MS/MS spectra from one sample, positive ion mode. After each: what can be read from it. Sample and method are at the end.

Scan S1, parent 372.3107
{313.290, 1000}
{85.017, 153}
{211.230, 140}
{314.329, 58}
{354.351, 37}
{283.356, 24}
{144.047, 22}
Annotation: Tentative composition C21H42NO4+. Much of the strong signal is not assigned to this ion. tR 13.8 min.

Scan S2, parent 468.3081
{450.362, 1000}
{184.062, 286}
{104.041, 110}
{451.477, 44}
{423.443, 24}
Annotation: The ion is C22H47NO7P+. This scan alone may not settle the call. Much of the strong signal is not assigned to this ion. tR 14.1 min.

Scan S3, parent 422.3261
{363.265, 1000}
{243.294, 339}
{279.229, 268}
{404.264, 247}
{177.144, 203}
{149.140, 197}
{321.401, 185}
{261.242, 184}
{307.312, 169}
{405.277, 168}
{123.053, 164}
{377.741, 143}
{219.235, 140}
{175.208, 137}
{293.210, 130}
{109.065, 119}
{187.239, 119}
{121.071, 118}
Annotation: Tentative composition C25H44NO4+. This scan alone may not settle the call. Much of the strong signal is not assigned to this ion. tR 14.5 min.

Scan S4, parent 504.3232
{375.172, 1000} "C21H28O4P+"
{431.234, 505} "C25H36O4P+"
{487.297, 113} "C29H44O4P+"
{319.110, 83} "C17H20O4P+"
Annotation: Tentative composition C29H47NO4P+. tR 15.2 min.
Candidates for C29H43O4P [M+NH4]+, with the chance of each: CC(C)(C)c1cc2c(c(C(C)(C)C)c1)OP(=O)(O)Oc1c(cc(C(C)(C)C)cc1C(C)(C)C)C2: 0.29; something else: 0.71

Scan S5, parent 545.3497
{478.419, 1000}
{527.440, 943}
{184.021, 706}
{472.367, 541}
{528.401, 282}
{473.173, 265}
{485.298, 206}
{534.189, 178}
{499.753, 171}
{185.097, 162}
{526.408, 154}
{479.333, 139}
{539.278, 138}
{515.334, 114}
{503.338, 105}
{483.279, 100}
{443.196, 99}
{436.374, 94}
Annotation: Tentative composition C31H50N2O4P+. Another ion of the same compound would help confirm this. Much of the strong signal is not assigned to this ion. tR 15.2 min.

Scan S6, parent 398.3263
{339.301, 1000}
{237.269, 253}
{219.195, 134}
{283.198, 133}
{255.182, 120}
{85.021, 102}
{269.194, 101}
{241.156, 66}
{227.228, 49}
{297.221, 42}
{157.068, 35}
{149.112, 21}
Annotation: Tentative composition C23H44NO4+. This scan alone may not settle the call. Much of the strong signal is not assigned to this ion. tR 15.4 min.

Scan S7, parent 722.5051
{133.086, 1000} "C6H13O3+"
{291.232, 835} "C19H31O2+"
{247.206, 707} "C17H27O+"
{184.073, 275} "C9H12O4+•"
{165.091, 218} "C10H13O2+"
{121.065, 208} "C8H9O+"
{177.112, 199} "C8H17O4+"
{147.080, 189} "C10H11O+"
{149.096, 93} "C10H13O+"
{209.117, 78} "C12H17O3+"
{273.222, 72} "C19H29O+"
{131.070, 71} "C6H11O3+"
{289.254, 60} "C20H33O+"
{163.112, 53} "C11H15O+"
{193.122, 49} "C12H17O2+"
{191.107, 48} "C12H15O2+"
{175.097, 46} "C8H15O4+"
{135.081, 33}
Annotation: Tentatively CCCCCCCCCc1ccc(OCCOCCOCCOCCOCCOCCOCCOCCOCCOCCOCCO)cc1 or a related isomer (C37H68O12, [M+NH4]+). Likely class: Phenol ethers. tR 15.5 min.
Candidates for C37H68O12 [M+NH4]+, with the chance of each: CCCCCCCCCc1ccc(OCCOCCOCCOCCOCCOCCOCCOCCOCCOCCOCCO)cc1: 0.39; CCCCCCC(C)(C)c1ccc(OCCOCCOCCOCCOCCOCCOCCOCCOCCOCCOCCO)cc1: 0.05; CCC(C)CCC(CC)c1ccc(OCCOCCOCCOCCOCCOCCOCCOCCOCCOCCOCCO)cc1: 0.05; CCCCCC(C)(CC)c1ccc(OCCOCCOCCOCCOCCOCCOCCOCCOCCOCCOCCO)cc1: 0.04; something else: 0.47

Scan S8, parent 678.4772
{133.086, 1000} "C6H13O3+"
{291.232, 867} "C19H31O2+"
{247.206, 605} "C17H27O+"
{177.112, 249} "C8H17O4+"
{165.091, 212} "C10H13O2+"
{121.065, 172} "C8H9O+"
{147.081, 151} "C10H11O+"
{184.073, 129} "C9H12O4+•"
{209.117, 90} "C12H17O3+"
{273.221, 81} "C19H29O+"
{131.070, 79} "C6H11O3+"
{149.096, 65} "C10H13O+"
{191.107, 54} "C12H15O2+"
{335.257, 44} "C21H35O3+"
{193.123, 44} "C12H17O2+"
{175.096, 41} "C8H15O4+"
{289.253, 39}
{221.139, 39}
Annotation: Tentatively CCCCCCCCCc1ccc(OCCOCCOCCOCCOCCOCCOCCOCCOCCOCCO)cc1 or a related isomer (C35H64O11, [M+NH4]+). Likely class: Phenol ethers. tR 15.6 min.
Candidates for C35H64O11 [M+NH4]+, with the chance of each: CCCCCCCCCc1ccc(OCCOCCOCCOCCOCCOCCOCCOCCOCCOCCO)cc1: 0.31; CC(C)CC(C)CC(C)c1ccc(OCCOCCOCCOCCOCCOCCOCCOCCOCCOCCO)cc1: 0.06; CCC(C)CCC(CC)c1ccc(OCCOCCOCCOCCOCCOCCOCCOCCOCCOCCO)cc1: 0.06; CCCCCCC(C)(C)c1ccc(OCCOCCOCCOCCOCCOCCOCCOCCOCCOCCO)cc1: 0.04; CC(C)CCCCCCc1ccc(OCCOCCOCCOCCOCCOCCOCCOCCOCCOCCO)cc1: 0.03; something else: 0.50

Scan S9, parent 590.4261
{133.086, 1000}
{291.232, 938} "C19H31O2+"
{247.206, 585} "C17H27O+"
{165.091, 396} "C10H13O2+"
{177.112, 258}
{121.065, 253} "C8H9O+"
{209.117, 156} "C12H17O3+"
{147.081, 125} "C10H11O+"
{531.247, 89}
{447.259, 64} "C22H39O9+"
{273.222, 58} "C19H29O+"
{149.096, 55} "C10H13O+"
{191.107, 54} "C12H15O2+"
{335.258, 52}
{131.071, 49} "C6H11O3+"
{573.402, 37}
{163.112, 37}
{104.107, 33}
Annotation: Tentatively CCCCCCCCCc1ccc(OCCOCCOCCOCCOCCOCCOCCOCCO)cc1 or a related isomer (C31H56O9, [M+NH4]+). Likely class: Phenol ethers. tR 16.0 min.
Candidates for C31H56O9 [M+NH4]+, with the chance of each: CCCCCCCCCc1ccc(OCCOCCOCCOCCOCCOCCOCCOCCO)cc1: 0.40; CCCCCCC(C)(C)c1ccc(OCCOCCOCCOCCOCCOCCOCCOCCO)cc1: 0.08; CCCCC(CCCC)c1ccc(OCCOCCOCCOCCOCCOCCOCCOCCO)cc1: 0.04; CCC(C)CCC(CC)c1ccc(OCCOCCOCCOCCOCCOCCOCCOCCO)cc1: 0.04; something else: 0.44

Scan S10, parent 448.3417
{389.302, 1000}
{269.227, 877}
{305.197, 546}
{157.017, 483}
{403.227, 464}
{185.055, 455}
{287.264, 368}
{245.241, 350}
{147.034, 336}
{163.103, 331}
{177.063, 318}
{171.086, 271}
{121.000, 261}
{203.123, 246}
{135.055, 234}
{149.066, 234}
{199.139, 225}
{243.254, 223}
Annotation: Tentative composition C27H46NO4+. Much of the strong signal is not assigned to this ion. tR 16.6 min.

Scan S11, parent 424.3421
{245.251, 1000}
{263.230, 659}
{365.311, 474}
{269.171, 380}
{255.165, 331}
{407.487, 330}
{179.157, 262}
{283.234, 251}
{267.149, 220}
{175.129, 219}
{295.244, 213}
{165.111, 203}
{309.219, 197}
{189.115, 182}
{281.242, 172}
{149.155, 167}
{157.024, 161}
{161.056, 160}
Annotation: No formula scored well. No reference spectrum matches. tR 16.8 min.

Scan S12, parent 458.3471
{165.091, 1000} "C10H13O2+"
{315.180, 937} "C16H27O6+"
{133.086, 891}
{121.065, 803} "C8H9O+"
{291.232, 529}
{247.206, 393} "C17H27O+"
{209.117, 337} "C12H17O3+"
{177.112, 151}
{147.081, 118} "C10H11O+"
{227.128, 95} "C12H19O4+"
{271.155, 65} "C14H23O5+"
{441.319, 62} "C25H45O6+"
{149.097, 43} "C10H13O+"
{149.955, 32}
{268.211, 32}
{93.069, 31}
{355.398, 30}
{252.066, 30}
Annotation: Tentatively CCCCCCC(C)(C)c1ccc(OCCOCCOCCOCCOCCO)cc1 or a related isomer (C25H44O6, [M+NH4]+). Likely class: Benzene and substituted derivatives. tR 17.2 min.
Candidates for C25H44O6 [M+NH4]+, with the chance of each: CCCCCCC(C)(C)c1ccc(OCCOCCOCCOCCOCCO)cc1: 0.43; CCCCCCCCCc1ccc(OCCOCCOCCOCCOCCO)cc1: 0.11; CCCCCC(C)(CC)c1ccc(OCCOCCOCCOCCOCCO)cc1: 0.04; CCC(C)CCC(CC)c1ccc(OCCOCCOCCOCCOCCO)cc1: 0.04; something else: 0.38

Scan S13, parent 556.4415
{133.086, 1000} "C6H13O3+"
{177.112, 313} "C8H17O4+"
{371.228, 171} "C16H35O9+"
{327.201, 54} "C14H31O8+"
{221.138, 43} "C10H21O5+"
{283.175, 27}
{239.150, 22}
{131.070, 21}
Annotation: Tentatively Octaethylene glycol monododecyl ether, CCCCCCCCCCCCOCCOCCOCCOCCOCCOCCOCCOCCO or a related isomer (C28H58O9, [M+NH4]+). Likely class: Organooxygen compounds. tR 17.5 min.
Candidates for C28H58O9 [M+NH4]+, with the chance of each: Octaethylene glycol monododecyl ether, CCCCCCCCCCCCOCCOCCOCCOCCOCCOCCOCCOCCO: 0.68; something else: 0.32

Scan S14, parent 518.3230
{459.248, 1000} "C21H41NaO7P+"
{146.982, 593} "C2H5NaO4P+"
{518.323, 377} "C24H50NNaO7P+ (precursor)"
{313.274, 361} "C19H37O3+"
{462.282, 36}
{335.256, 22}
Annotation: A weak lead: LPC 16:0, C24H50NO7P, [M+Na]+. tR 18.0 min.

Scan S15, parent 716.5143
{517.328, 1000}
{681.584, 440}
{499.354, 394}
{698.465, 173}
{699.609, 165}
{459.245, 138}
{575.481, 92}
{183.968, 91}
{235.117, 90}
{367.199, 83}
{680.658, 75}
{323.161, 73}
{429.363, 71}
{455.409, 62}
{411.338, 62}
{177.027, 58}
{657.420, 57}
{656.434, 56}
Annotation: The ion is C35H74NO13+. This scan alone may not settle the call. Much of the strong signal is not assigned to this ion. tR 18.6 min.

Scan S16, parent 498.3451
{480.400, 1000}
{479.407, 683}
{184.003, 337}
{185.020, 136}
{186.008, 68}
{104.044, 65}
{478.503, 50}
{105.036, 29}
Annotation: Tentative composition C24H51NO7P+. The selected precursor is its M+2 isotope peak. tR 19.0 min.

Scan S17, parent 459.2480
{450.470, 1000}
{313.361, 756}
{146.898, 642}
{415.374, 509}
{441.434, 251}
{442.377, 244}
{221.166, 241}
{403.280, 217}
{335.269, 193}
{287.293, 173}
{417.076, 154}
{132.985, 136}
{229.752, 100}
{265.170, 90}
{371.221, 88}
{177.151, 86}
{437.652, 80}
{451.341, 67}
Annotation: Tentative composition C21H41NaO7P+. This scan alone may not settle the call. Much of the strong signal is not assigned to this ion. tR 19.0 min.

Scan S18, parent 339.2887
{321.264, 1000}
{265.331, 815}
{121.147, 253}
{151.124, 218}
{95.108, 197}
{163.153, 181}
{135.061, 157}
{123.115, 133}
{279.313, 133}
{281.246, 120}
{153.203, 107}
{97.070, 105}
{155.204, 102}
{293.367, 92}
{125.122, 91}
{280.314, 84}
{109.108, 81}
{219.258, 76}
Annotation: The ion is C21H39O3+. This scan alone may not settle the call. Much of the strong signal is not assigned to this ion. tR 19.7 min.

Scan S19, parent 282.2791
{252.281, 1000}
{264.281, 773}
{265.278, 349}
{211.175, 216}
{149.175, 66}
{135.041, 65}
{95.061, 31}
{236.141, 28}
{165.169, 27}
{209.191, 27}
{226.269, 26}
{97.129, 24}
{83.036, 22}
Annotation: Tentative composition C18H36NO+. tR 20.1 min.

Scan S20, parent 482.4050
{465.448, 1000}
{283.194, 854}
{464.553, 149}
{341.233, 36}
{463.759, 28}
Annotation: The ion is C25H56NO7+. This scan alone may not settle the call. Much of the strong signal is not assigned to this ion. tR 20.5 min.

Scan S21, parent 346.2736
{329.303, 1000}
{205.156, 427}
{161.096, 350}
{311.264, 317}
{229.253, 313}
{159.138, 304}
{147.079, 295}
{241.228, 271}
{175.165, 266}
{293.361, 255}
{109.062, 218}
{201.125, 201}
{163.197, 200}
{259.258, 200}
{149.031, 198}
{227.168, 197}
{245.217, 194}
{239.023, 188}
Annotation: Tentative composition C22H36NO2+. Much of the strong signal is not assigned to this ion. tR 20.7 min.

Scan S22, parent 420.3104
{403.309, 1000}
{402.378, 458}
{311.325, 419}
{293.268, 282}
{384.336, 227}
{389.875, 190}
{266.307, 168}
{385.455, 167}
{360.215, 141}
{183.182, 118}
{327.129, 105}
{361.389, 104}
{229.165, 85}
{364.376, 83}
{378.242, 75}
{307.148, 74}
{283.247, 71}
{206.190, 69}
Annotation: Tentative composition C25H42NO4+. Much of the strong signal is not assigned to this ion. tR 20.7 min.

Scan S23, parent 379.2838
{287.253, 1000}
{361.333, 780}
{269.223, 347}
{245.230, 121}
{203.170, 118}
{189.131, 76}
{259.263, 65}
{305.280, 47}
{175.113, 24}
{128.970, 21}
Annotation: The ion is C23H39O4+. This scan alone may not settle the call. Much of the strong signal is not assigned to this ion. tR 21.3 min.

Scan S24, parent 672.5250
{133.086, 1000} "C6H13O3+"
{177.112, 254} "C8H17O4+"
{184.073, 249} "C9H12O4+•"
{131.070, 41} "C6H11O3+"
{459.280, 40} "C20H43O11+"
{221.139, 31}
Annotation: Tentatively CCCCCCCCCCCCCCOCCOCCOCCOCCOCCOCCOCCOCCOCCOCCO or a related isomer (C34H70O11, [M+NH4]+). Likely class: Organooxygen compounds. tR 21.3 min.
Candidates for C34H70O11 [M+NH4]+, with the chance of each: CCCCCCCCCCCCCCOCCOCCOCCOCCOCCOCCOCCOCCOCCOCCO: 0.54; something else: 0.46

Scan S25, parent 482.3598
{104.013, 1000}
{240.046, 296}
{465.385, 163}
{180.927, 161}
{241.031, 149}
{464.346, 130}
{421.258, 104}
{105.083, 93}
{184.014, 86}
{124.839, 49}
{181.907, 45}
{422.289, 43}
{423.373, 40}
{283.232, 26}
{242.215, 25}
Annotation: The ion is C24H53NO6P+. This scan alone may not settle the call. tR 21.4 min.

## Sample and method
Organism: Papio anubis
MS platform: LTQ Orbitrap Velos (Thermo Scientific)
Run details: material: fetal cardiac tissue
Dataset: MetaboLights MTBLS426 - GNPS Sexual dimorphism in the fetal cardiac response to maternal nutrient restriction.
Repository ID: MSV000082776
